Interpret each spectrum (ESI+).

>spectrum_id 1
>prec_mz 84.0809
51.9559; 3
56.0502; 46 C3H6N+ loss of C2H4
67.8837; 30
84.0811; 100 precursor
END
Ion C5H10N+, likely [M+H]+ of C5H9N; structure open. It comes off at 11.1 min. CE 30.
Ranked candidates for C5H9N [M+H]+: 33% Pentanenitrile, CCCCC#N | 7% 2-Methylbutyronitrile, CCC(C)C#N | 4% N-ethylcyclopropen-1-amine, CCNC1=CC1 | 56% not listed

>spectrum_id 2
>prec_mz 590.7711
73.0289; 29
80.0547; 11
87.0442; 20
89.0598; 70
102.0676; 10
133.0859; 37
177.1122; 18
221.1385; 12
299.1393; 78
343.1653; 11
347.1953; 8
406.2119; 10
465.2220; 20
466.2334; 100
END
By mass alone: 133.0859 C6H13O3+, 89.0598 C4H9O2+, 87.0442 C4H7O2+, 73.0289 C3H5O2+. The spectrum may be mixed. It comes off at 11.1 min. CE 30.

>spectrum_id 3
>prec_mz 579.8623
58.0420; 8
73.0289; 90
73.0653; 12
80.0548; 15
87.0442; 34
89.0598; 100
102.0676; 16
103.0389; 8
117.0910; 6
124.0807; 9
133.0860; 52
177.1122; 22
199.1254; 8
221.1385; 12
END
By mass alone: 133.0860 C6H13O3+, 117.0910 C6H13O2+, 103.0389 C4H7O3+, 89.0598 C4H9O2+, 87.0442 C4H7O2+, 73.0653 C4H9O+, 73.0289 C3H5O2+. The spectrum may be mixed. It comes off at 11.1 min. CE 30.

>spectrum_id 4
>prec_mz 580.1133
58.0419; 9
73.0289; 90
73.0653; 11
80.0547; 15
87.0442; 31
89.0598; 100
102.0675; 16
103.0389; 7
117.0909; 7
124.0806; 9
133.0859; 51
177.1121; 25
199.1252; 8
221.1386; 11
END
By mass alone: 133.0859 C6H13O3+, 117.0909 C6H13O2+, 103.0389 C4H7O3+, 89.0598 C4H9O2+, 87.0442 C4H7O2+, 73.0653 C4H9O+, 73.0289 C3H5O2+. The spectrum may be mixed. It comes off at 11.1 min. CE 30.

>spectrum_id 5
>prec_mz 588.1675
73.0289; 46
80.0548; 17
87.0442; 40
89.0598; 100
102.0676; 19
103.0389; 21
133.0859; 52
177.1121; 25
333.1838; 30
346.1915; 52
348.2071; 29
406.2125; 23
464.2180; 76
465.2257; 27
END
By mass alone: 133.0859 C6H13O3+, 103.0389 C4H7O3+, 89.0598 C4H9O2+, 87.0442 C4H7O2+, 73.0289 C3H5O2+. The spectrum may be mixed. It comes off at 11.1 min. CE 30.

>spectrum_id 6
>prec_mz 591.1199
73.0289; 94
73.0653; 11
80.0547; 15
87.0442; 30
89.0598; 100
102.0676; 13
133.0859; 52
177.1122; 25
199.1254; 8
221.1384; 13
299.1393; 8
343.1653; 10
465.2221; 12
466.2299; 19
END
By mass alone: 133.0859 C6H13O3+, 89.0598 C4H9O2+, 87.0442 C4H7O2+, 73.0653 C4H9O+, 73.0289 C3H5O2+. The spectrum may be mixed. It comes off at 11.2 min. CE 30.

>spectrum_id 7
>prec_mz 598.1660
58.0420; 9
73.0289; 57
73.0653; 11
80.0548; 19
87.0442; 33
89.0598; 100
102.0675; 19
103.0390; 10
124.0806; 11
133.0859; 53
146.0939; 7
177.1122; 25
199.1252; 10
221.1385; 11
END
By mass alone: 133.0859 C6H13O3+, 103.0390 C4H7O3+, 89.0598 C4H9O2+, 87.0442 C4H7O2+, 73.0653 C4H9O+, 73.0289 C3H5O2+. The spectrum may be mixed. It comes off at 11.2 min. CE 30.

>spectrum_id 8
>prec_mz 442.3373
57.0342; 8 C3H5O+
59.0498; 100 C3H7O+
73.0288; 5 C3H5O2+
89.0597; 7 C4H9O2+ from *COC(C)CO
110.0362; 6
117.0910; 34 C6H13O2+
133.0862; 3
175.1328; 18 C9H19O3+
233.1751; 8 C12H25O4+
251.1860; 4
317.1500; 3
371.2584; 4
389.2677; 3
425.3110; 27 C21H45O8+ loss of NH3
END
Likely PPG (7), CC(O)COC(C)COC(C)COC(C)COC(C)COC(C)COC(C)CO (C21H44O8, [M+NH4]+). It comes off at 11.2 min. CE 30.
Ranked candidates for C21H44O8 [M+NH4]+: 84% PPG (7), CC(O)COC(C)COC(C)COC(C)COC(C)COC(C)COC(C)CO | 3% CC(O)COCC(C)OCC(C)OCC(C)OCC(C)OCC(C)OCC(C)O | 13% not listed

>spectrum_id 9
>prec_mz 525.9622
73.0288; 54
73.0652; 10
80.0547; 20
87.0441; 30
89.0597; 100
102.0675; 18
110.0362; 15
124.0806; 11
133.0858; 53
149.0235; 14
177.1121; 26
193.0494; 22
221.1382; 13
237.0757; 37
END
By mass alone: 133.0858 C6H13O3+, 89.0597 C4H9O2+, 87.0441 C4H7O2+, 73.0652 C4H9O+, 73.0288 C3H5O2+. The spectrum may be mixed. It comes off at 11.2 min. CE 30.

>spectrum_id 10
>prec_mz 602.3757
58.0419; 6
73.0288; 100 C3H5O2+
73.0652; 13 C4H9O+
80.0547; 14
87.0441; 31 C4H7O2+
89.0597; 100 C4H9O2+
102.0675; 13
117.0909; 7 C6H13O2+
124.0806; 9
133.0858; 52 C6H13O3+
146.0935; 5
177.1120; 22 C8H17O4+
199.1252; 7
221.1384; 13 C10H21O5+
END
Ion formula probably C27H56NO13+. This spectrum alone may not be enough to confirm it. The spectrum may be mixed. It comes off at 11.2 min. CE 30.
Ranked candidates for C27H52O13 [M+NH4]+: 8% O=C(O)CCCCCCCC(=O)OCCOCCOCCOCCOCCOCCOCCOCCOCCO (in silico) | 4% O=C(CCCCCCCC(=O)OCCOCCOCCOCCOCCO)OCCOCCOCCOCCO (in silico) | 88% not listed

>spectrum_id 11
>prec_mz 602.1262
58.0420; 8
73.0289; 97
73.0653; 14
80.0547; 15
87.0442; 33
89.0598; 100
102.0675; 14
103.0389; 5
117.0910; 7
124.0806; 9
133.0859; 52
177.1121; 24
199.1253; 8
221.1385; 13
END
By mass alone: 133.0859 C6H13O3+, 117.0910 C6H13O2+, 103.0389 C4H7O3+, 89.0598 C4H9O2+, 87.0442 C4H7O2+, 73.0653 C4H9O+, 73.0289 C3H5O2+. The spectrum may be mixed. It comes off at 11.2 min. CE 30.

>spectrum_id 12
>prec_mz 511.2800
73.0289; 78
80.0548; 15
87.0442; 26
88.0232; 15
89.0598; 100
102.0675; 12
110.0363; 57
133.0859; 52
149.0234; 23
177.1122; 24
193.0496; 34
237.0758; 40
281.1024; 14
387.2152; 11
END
By mass alone: 133.0859 C6H13O3+, 89.0598 C4H9O2+, 87.0442 C4H7O2+, 73.0289 C3H5O2+. The spectrum may be mixed. It comes off at 11.2 min. CE 30.

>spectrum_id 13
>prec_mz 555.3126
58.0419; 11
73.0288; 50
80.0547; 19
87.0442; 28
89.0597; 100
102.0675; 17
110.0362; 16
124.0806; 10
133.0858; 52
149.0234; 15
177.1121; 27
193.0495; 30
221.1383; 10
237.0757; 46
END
By mass alone: 133.0858 C6H13O3+, 89.0597 C4H9O2+, 87.0442 C4H7O2+, 73.0288 C3H5O2+. The spectrum may be mixed. It comes off at 11.2 min. CE 30.

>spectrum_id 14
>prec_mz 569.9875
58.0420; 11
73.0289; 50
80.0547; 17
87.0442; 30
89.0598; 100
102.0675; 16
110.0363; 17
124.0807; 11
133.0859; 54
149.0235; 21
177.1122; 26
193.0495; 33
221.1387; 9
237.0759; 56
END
By mass alone: 133.0859 C6H13O3+, 89.0598 C4H9O2+, 87.0442 C4H7O2+, 73.0289 C3H5O2+. Tentative formulas, best first: C16H17N3O14PS2+ 0.50. The spectrum may be mixed. It comes off at 11.2 min. CE 30.

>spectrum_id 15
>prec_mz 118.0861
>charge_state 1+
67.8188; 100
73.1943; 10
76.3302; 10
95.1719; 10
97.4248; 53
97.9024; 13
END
Ion formula probably C5H12NO2+. This scan alone may not settle the call. Much of the strong signal is not assigned to this ion. It comes off at 11.3 min. CE 30.

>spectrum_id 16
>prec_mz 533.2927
73.0288; 80 C3H5O2+
80.0547; 13
87.0441; 34 C4H7O2+
88.0232; 16
89.0597; 100 C4H9O2+
102.0675; 12
103.0389; 17 C4H7O3+
110.0362; 58 C6H6O2+•
133.0858; 50 C6H13O3+
149.0233; 23 C8H5O3+
177.1120; 21 C8H17O4+
193.0495; 43 C10H9O4+
237.0757; 55 C12H13O5+
281.1021; 17 C14H17O6+
END
Ion formula probably C24H46NaO11+. This spectrum alone may not be enough to confirm it. The spectrum may be mixed. It comes off at 11.3 min. CE 30.
Ranked candidates for C24H46O11 [M+Na]+: 16% CCCCCCCC(=O)OCCOCCOCCOCCOCCOCCOCCOCC(=O)O | 9% CCCCC(CC)C(=O)OCCOCCOCCOCCOCCOCCOCCOCC(=O)O | 75% not listed

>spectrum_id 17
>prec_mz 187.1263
55.0550; 3
55.9350; 5
83.0858; 23 C6H11+
88.0217; 100 C3H6NS+ loss of C6H13N
90.9475; 3
105.0480; 5 C3H9N2S+ loss of C6H10
119.9753; 3
123.9453; 4
128.9509; 3
142.0689; 3
146.9615; 4
163.9400; 4
181.9510; 5
187.1263; 47 precursor
END
[M+H]+ of C9H18N2S; a weak lead is 3-cyclohexyl-1,1-dimethylthiourea, CN(C)C(=S)NC1CCCCC1 or something close to it. It comes off at 11.3 min. CE 30.
Ranked candidates for C9H18N2S [M+H]+: 47% 3-cyclohexyl-1,1-dimethylthiourea, CN(C)C(=S)NC1CCCCC1 | 53% not listed

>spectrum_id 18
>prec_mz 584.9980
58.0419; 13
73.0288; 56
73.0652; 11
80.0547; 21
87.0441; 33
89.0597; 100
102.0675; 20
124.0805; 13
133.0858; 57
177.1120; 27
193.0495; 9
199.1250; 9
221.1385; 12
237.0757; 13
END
By mass alone: 133.0858 C6H13O3+, 89.0597 C4H9O2+, 87.0441 C4H7O2+, 73.0652 C4H9O+, 73.0288 C3H5O2+. The spectrum may be mixed. It comes off at 11.3 min. CE 30.

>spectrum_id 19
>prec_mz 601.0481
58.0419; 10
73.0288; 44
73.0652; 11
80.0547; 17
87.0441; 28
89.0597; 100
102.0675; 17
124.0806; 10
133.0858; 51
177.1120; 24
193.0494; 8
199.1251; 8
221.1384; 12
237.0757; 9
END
By mass alone: 133.0858 C6H13O3+, 89.0597 C4H9O2+, 87.0441 C4H7O2+, 73.0652 C4H9O+, 73.0288 C3H5O2+. The spectrum may be mixed. It comes off at 11.3 min. CE 30.

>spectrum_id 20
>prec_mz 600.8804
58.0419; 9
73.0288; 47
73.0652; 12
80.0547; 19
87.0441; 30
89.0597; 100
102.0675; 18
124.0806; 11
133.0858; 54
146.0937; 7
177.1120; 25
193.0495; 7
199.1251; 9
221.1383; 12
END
By mass alone: 133.0858 C6H13O3+, 89.0597 C4H9O2+, 87.0441 C4H7O2+, 73.0652 C4H9O+, 73.0288 C3H5O2+. The spectrum may be mixed. It comes off at 11.3 min. CE 30.

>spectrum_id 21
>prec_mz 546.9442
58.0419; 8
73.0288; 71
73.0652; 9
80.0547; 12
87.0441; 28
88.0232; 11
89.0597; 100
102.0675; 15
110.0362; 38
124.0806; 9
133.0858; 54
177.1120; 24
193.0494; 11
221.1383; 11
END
By mass alone: 133.0858 C6H13O3+, 89.0597 C4H9O2+, 87.0441 C4H7O2+, 73.0652 C4H9O+, 73.0288 C3H5O2+. The spectrum may be mixed. It comes off at 11.3 min. CE 30.

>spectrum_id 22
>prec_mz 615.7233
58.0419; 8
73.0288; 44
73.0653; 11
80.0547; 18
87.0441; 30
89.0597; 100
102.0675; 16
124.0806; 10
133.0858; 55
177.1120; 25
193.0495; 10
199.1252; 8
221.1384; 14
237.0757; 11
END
By mass alone: 133.0858 C6H13O3+, 89.0597 C4H9O2+, 87.0441 C4H7O2+, 73.0653 C4H9O+, 73.0288 C3H5O2+. The spectrum may be mixed. It comes off at 11.3 min. CE 30.

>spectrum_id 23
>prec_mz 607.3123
73.0288; 48 C3H5O2+
80.0547; 18
87.0441; 41 C4H7O2+
89.0597; 100
102.0675; 16
103.0389; 16 C4H7O3+
133.0858; 51
166.0862; 28 C9H12NO2+
177.1121; 26
180.1018; 55 C10H14NO2+
237.0757; 15 C12H13O5+
291.1701; 14 C16H23N2O3+
303.1702; 34 C17H23N2O3+
305.1497; 16 C16H21N2O4+
END
Ion formula probably C33H43N4O7+. The spectrum may be mixed. It comes off at 11.3 min. CE 30.

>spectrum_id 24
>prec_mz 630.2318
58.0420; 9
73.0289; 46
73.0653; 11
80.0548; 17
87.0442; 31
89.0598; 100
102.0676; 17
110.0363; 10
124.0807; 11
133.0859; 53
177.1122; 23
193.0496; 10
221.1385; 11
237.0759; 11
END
By mass alone: 133.0859 C6H13O3+, 89.0598 C4H9O2+, 87.0442 C4H7O2+, 73.0653 C4H9O+, 73.0289 C3H5O2+. The spectrum may be mixed. It comes off at 11.4 min. CE 30.

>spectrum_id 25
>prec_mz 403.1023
81.0702; 7 C6H9+
89.0597; 7 C4H9O2+
124.0763; 8
149.0235; 30 C8H5O3+
162.1125; 54
166.0865; 6
180.1019; 38
193.0497; 100 C10H9O4+
237.0762; 24 C12H13O5+
303.1711; 17
322.1291; 7
341.0652; 9 C18H13O7+ loss of C2H6O2
359.0769; 12 C18H15O8+ loss of C2H4O
385.0923; 27 C20H17O8+ loss of H2O
END
Ion formula probably C20H19O9+. The spectrum may be mixed. It comes off at 11.4 min. CE 30.
Ranked candidates for C20H18O9 [M+H]+: 22% O=C(O)c1ccccc1C(=O)OCCOCCOC(=O)c1ccccc1C(=O)O | 15% O=C(O)c1ccc(C(=O)OCCOC(=O)c2ccc(C(=O)OCCO)cc2)cc1 | 8% O=C(O)c1ccccc1C(=O)OC(=O)c1ccccc1C(=O)OCCOCCO | 55% not listed

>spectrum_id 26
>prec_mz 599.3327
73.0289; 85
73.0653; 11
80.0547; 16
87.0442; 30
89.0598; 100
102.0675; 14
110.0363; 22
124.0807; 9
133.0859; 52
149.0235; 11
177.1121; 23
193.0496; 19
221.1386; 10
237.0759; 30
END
By mass alone: 133.0859 C6H13O3+, 89.0598 C4H9O2+, 87.0442 C4H7O2+, 73.0653 C4H9O+, 73.0289 C3H5O2+. Tentative formulas, best first: C31H52O9P+ 0.47; C33H47N2O8+ 0.39. The spectrum may be mixed. It comes off at 11.4 min. CE 30.

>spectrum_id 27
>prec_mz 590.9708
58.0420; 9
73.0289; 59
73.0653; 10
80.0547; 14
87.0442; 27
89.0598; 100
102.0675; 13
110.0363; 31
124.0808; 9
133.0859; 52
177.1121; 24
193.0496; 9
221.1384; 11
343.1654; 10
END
By mass alone: 133.0859 C6H13O3+, 89.0598 C4H9O2+, 87.0442 C4H7O2+, 73.0653 C4H9O+, 73.0289 C3H5O2+. The spectrum may be mixed. It comes off at 11.4 min. CE 30.

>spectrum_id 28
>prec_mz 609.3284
73.0289; 81 C3H5O2+
73.0653; 11 C4H9O+
80.0547; 19
87.0442; 30 C4H7O2+
89.0598; 100
102.0675; 18
133.0859; 52
148.0757; 13 C9H10NO+
166.0863; 39 C9H12NO2+
168.1020; 22 C9H14NO2+
177.1121; 23
180.1019; 25 C10H14NO2+
291.1701; 16 C16H23N2O3+
293.1860; 19 C16H25N2O3+
END
Ion C33H45N4O7+, likely [M+H]+ of C33H44N4O7; structure open. The spectrum may be mixed. It comes off at 11.4 min. CE 30.
Ranked candidates for C33H44N4O7 [M+H]+: 18% CCC1=C(C)C(Cc2[nH]c(Cc3[nH]c(CC4NC(=O)C(C)=C4CCO)c(C)c3CCC(=O)O)c(CCC(=O)O)c2C)NC1=O | 4% CCC1=C(C)C(Cc2[nH]c(Cc3[nH]c(C=C4NC(=O)C(C)C4CC)c(C)c3CCC(=O)O)c(CCC(=O)O)c2CO)NC1=O | 78% not listed

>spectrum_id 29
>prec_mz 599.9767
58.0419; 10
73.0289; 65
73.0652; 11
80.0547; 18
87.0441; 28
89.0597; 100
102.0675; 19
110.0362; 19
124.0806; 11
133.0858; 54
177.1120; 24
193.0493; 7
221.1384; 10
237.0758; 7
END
By mass alone: 133.0858 C6H13O3+, 89.0597 C4H9O2+, 87.0441 C4H7O2+, 73.0652 C4H9O+, 73.0289 C3H5O2+. The spectrum may be mixed. It comes off at 11.4 min. CE 30.

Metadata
MS platform: Thermo Scientific Q Exactive Plus
